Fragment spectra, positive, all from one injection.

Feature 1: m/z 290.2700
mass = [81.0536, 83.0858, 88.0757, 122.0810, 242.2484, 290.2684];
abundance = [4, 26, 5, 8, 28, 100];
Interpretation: Tentative composition C16H36NO3+. Likely class: Organonitrogen compounds. A better scan would help confirm this. (p = 0.90). Retention time: 268 s.
Candidates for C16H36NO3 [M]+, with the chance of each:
dodecyl-hydroxy-bis(2-hydroxyethyl)azanium, CCCCCCCCCCCC[N+](O)(CCO)CCO: 40%
other: 60%
Peaks:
290.2684 C16H36NO3+ (precursor)
242.2484 C15H32NO+
122.0810 C4H12NO3+
88.0757 C4H10NO+
83.0858 C6H11+

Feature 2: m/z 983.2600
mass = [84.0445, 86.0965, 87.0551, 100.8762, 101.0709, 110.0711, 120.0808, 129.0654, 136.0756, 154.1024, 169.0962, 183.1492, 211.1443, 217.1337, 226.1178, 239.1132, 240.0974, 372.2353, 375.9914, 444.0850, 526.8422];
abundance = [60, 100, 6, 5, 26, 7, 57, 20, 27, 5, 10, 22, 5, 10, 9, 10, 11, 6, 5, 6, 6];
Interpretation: Small ions: 129.0654 C5H9N2O2+, 120.0808 C8H10N+, 101.0709 C4H9N2O+, 87.0551 C3H7N2O+, 86.0965 C5H12N+, 84.0445 C4H6NO+. Commonly read as 120.0808 (phenylalanine immonium), 86.0965 (leucine or isoleucine immonium), 84.0445 (glutamate or glutamine fragment), though other structures fit. Retention time: 287 s.

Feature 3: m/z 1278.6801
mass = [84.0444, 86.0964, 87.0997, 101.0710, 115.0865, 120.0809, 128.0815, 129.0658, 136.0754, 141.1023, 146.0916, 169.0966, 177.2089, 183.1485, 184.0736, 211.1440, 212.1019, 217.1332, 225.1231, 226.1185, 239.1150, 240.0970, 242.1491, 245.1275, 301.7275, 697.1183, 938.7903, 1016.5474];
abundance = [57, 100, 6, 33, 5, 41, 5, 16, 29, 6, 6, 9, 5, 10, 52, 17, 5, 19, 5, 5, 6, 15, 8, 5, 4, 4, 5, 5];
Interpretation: Small ions: 146.0916 C5H12N3O2+, 129.0658 C5H9N2O2+, 128.0815 C5H10N3O+, 120.0809 C8H10N+, 115.0865 C5H11N2O+, 101.0710 C4H9N2O+, 86.0964 C5H12N+, 84.0444 C4H6NO+. Commonly read as 120.0809 (phenylalanine immonium), 84.0444 (glutamate or glutamine fragment), though other structures fit. Retention time: 300 s.

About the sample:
Source: Zea mays, Bacillus subtilis
Instrument: Q-Exactive
Preparation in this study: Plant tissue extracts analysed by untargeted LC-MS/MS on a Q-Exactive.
This injection: material: seed; time: time point T3
Dataset: Corn Time Laps II
